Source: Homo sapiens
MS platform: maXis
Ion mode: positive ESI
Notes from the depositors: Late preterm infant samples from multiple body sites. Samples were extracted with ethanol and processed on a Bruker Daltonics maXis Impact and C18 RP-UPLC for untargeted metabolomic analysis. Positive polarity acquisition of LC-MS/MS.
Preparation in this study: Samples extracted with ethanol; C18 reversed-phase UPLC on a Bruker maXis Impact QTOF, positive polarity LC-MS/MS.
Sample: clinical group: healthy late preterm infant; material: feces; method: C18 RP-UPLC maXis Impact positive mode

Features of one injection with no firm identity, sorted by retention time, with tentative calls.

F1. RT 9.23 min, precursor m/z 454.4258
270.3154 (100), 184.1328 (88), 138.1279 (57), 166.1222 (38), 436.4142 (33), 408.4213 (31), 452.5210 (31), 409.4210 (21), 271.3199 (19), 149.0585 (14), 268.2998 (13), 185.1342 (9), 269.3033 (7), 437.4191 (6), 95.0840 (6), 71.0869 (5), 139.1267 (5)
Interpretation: Peaks explained: 436.4142 C28H54NO2+, 408.4213 C27H54NO+, 270.3154 C18H40N+, 184.1328 C10H18NO2+, 166.1222 C10H16NO+, 138.1279 C9H16N+. [M+H]+ of C28H55NO3; a weak lead is 10-(octadecylamino)-10-oxodecanoic acid, CCCCCCCCCCCCCCCCCCNC(=O)CCCCCCCCC(=O)O or something close to it. Class: Fatty Acyls.
Possible structures for C28H55NO3 [M+H]+ (probability): 10-(octadecylamino)-10-oxodecanoic acid, CCCCCCCCCCCCCCCCCCNC(=O)CCCCCCCCC(=O)O (0.67) | none of these (0.33)

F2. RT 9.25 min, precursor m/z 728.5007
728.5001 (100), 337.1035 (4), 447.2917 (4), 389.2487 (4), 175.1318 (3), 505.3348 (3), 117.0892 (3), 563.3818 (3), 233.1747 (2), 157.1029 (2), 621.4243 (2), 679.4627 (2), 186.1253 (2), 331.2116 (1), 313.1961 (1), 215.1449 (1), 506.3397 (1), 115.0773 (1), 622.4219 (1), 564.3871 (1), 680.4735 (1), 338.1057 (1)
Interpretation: Small ions: 115.0773 C6H11O2+.

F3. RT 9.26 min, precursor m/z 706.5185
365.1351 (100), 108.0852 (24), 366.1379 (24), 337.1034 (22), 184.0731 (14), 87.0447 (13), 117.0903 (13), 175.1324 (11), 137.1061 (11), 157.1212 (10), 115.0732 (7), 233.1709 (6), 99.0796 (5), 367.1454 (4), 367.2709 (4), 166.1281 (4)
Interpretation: Best ion formula, uncertain: C41H73NO6P+. This ion alone may not settle the call.

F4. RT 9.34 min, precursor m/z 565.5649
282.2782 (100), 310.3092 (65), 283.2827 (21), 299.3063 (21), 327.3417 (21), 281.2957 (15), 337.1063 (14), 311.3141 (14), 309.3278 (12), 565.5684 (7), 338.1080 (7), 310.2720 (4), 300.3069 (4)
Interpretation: Main product ions: 310.3092 C20H40NO+, 282.2782 C18H36NO+. [M+H]+ of C36H72N2O2; probably N-[2-(hexadecanoylamino)ethyl]octadecanamide, CCCCCCCCCCCCCCCCCC(=O)NCCNC(=O)CCCCCCCCCCCCCCC or a near isomer. Class: Fatty Acyls.
Possible structures for C36H72N2O2 [M+H]+ (probability): N-[2-(hexadecanoylamino)ethyl]octadecanamide, CCCCCCCCCCCCCCCCCC(=O)NCCNC(=O)CCCCCCCCCCCCCCC (0.73) | none of these (0.27)

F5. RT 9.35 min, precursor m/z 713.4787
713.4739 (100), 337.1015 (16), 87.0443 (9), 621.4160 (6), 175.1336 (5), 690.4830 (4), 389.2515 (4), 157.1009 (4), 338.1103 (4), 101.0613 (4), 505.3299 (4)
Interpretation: Formula candidates: C46H65O6+ 0.23. Small ions: 87.0443 C4H7O2+.

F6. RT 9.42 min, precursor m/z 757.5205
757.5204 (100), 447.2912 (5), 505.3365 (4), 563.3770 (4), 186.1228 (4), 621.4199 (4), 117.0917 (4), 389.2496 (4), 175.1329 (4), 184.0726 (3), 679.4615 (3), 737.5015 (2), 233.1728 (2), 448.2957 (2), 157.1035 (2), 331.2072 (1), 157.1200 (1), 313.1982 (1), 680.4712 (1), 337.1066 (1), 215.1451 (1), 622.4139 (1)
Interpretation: Best ion formula, uncertain: C42H75N2NaO6P+. This ion alone may not settle the call.

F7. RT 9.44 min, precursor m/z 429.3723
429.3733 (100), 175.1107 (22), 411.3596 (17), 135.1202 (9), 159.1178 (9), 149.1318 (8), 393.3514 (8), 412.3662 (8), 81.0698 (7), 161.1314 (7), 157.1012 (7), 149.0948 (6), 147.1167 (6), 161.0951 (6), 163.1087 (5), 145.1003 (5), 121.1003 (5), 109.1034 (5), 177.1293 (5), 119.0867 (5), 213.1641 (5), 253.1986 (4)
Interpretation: Fragment formulas: 411.3596 C29H47O+, 175.1107 C12H15O+. C29H49O2+; most likely C29H48O2 as [M+H]+. No structure assigned. Class: Steroids and steroid derivatives.
Possible structures for C29H48O2 [M+H]+ (probability): CCC(CCC(C)C1CCC2C3C(=O)C=C4CC(O)CCC4(C)C3CCC12C)C(C)C (0.27) | 6alpha-hydroxystigmast-4-en-3-one, CCC(CCC(C)C1CCC2C3CC(O)C4=CC(=O)CCC4(C)C3CCC12C)C(C)C (0.10) | CCC(CCC(C)C1CCC2C3C(C=O)=C4CC(O)CCC4(C)C3CCC12C)C(C)C (0.05) | none of these (0.58)

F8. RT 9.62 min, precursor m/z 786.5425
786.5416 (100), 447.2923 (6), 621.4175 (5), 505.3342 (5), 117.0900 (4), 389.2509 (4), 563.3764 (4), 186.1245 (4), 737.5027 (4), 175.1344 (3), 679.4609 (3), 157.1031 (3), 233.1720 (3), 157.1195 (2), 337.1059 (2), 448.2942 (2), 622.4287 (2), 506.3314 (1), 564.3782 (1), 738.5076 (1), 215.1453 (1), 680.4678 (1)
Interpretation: Probably PC O-36:6, C44H78NO7P, as [M+Na]+. This ion alone may not settle the call.

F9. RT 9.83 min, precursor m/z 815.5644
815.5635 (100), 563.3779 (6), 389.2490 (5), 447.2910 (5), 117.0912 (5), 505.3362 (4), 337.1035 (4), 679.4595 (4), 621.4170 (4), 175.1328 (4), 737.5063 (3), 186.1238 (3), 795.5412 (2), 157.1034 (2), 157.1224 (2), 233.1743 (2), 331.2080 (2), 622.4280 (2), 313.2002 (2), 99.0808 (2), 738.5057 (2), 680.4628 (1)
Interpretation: Best ion formula, uncertain: C46H81NaO8P+. This ion alone may not settle the call.

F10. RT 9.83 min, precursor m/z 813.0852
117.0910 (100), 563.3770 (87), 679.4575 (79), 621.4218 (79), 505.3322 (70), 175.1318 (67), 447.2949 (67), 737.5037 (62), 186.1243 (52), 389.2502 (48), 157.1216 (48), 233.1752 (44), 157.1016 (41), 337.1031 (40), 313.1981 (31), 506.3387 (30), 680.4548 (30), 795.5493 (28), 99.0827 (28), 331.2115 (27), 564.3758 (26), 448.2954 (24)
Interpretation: No confident match or formula.

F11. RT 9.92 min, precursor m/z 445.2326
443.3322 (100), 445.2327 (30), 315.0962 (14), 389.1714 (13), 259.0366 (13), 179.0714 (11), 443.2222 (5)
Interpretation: Fragment formulas: 389.1714 C16H31NaO7P+, 315.0962 C12H21NaO6P+, 259.0366 C8H13NaO6P+, 179.0714 C10H11O3+. Best ion formula, uncertain: C20H39NaO7P+.

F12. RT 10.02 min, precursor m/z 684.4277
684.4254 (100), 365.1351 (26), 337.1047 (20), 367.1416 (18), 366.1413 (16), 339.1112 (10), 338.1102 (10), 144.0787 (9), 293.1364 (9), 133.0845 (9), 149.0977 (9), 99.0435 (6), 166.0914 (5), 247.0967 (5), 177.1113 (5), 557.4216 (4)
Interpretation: Formula candidates: C43H58NO6+ 0.11.

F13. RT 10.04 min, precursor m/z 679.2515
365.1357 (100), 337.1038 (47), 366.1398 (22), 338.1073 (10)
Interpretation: Formula candidates: C40H39O10+ 0.14.

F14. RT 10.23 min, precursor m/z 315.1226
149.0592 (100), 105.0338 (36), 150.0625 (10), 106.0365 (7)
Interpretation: Peaks explained: 149.0592 C9H9O2+, 105.0338 C7H5O+. [M+H]+ of C18H18O5; probably Diethylene glycol dibenzoate, O=C(OCCOCCOC(=O)c1ccccc1)c1ccccc1 or a near isomer.
Possible structures for C18H18O5 [M+H]+ (probability): Diethylene glycol dibenzoate, O=C(OCCOCCOC(=O)c1ccccc1)c1ccccc1 (0.42) | none of these (0.58)

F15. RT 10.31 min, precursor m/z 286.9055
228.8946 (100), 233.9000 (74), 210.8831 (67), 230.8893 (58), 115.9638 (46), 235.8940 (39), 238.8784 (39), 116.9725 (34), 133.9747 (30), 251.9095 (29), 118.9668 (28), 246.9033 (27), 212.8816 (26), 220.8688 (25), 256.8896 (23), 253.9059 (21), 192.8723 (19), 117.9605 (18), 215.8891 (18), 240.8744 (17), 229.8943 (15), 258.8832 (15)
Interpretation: Likely inorganic or metal-containing ion.
